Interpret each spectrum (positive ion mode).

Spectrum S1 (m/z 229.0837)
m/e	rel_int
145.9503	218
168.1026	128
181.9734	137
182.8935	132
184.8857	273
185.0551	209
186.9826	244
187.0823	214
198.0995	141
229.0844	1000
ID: Ion formula C14H13O3+; adduct and structure open. This scan alone may not settle the call. Some main peaks are unassigned, so the spectrum may be mixed. Observed at 12.1 min.

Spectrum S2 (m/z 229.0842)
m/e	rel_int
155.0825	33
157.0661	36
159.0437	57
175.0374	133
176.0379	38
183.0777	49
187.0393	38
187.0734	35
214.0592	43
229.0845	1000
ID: Ion formula C14H13O3+; adduct and structure open. This scan alone may not settle the call. Observed at 0.5 min.

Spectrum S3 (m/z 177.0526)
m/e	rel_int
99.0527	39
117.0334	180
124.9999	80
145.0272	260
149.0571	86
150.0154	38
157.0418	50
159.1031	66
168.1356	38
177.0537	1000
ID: Neutral losses: CO to 149.0571, CH4O to 145.0272. No confident formula. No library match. Observed at 1.3 min.

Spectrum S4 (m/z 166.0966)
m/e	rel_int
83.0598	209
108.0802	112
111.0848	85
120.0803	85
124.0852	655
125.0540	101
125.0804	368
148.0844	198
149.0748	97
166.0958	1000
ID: Ion formula C8H12N3O+; adduct and structure open. This scan alone may not settle the call. Observed at 14.1 min.

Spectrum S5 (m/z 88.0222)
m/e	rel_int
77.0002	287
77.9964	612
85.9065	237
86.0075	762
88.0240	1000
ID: Ion formula C3H6NS+; adduct and structure open. This scan alone may not settle the call. Observed at 14.7 min.

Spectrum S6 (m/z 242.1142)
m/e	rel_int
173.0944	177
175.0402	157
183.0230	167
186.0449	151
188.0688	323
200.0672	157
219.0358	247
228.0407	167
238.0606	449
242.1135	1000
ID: Neutral losses: C3H6 to 200.0672. No confident formula. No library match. Observed at 5.6 min.

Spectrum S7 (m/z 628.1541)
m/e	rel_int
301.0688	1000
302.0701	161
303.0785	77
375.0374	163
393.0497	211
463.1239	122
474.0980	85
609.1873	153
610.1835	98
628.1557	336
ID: No confident formula. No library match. Observed at 2.9 min.

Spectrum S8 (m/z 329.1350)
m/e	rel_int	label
175.0372	213
189.0165	70
217.0857	100	C13H13O3+ loss of C4H9NaO2
227.0694	232
228.0754	73
239.0672	94	C13H12NaO3+ loss of C4H10O2
245.0787	1000
246.0786	91
327.1529	243
329.1382	521	C17H22NaO5+ (precursor)
ID: Best ion formula, uncertain: C17H22NaO5+. Observed at 5.9 min.

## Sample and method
Species: Citrus sinensis
Instrument: maXis 4G
Preparation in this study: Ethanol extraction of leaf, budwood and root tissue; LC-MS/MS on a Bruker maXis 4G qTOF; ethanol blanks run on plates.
Extract: ethanol
Disease rating: 3
Strain: Valencia scion
Genotype: rootstock Swingle
Setting: orchard grove
Material: Budwood
Study: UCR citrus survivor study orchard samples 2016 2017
